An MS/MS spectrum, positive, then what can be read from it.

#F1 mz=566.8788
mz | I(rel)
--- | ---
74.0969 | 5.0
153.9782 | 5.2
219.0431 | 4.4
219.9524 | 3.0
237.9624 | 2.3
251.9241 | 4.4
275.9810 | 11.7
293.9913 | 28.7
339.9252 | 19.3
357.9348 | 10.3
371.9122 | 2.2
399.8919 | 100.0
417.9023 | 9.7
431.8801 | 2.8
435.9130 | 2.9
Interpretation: Reads as inorganic or metal-containing ion. Confidence 0.65. Retention 6.0 min.

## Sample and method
MS platform: Q Exactive HF
Preparation in this study: Culture supernatant extracted by solid phase extraction (PPL); untargeted LC-MS/MS on Q Exactive HF.
Extract: solid phase extraction (PPL)
Material: culture supernatant
Data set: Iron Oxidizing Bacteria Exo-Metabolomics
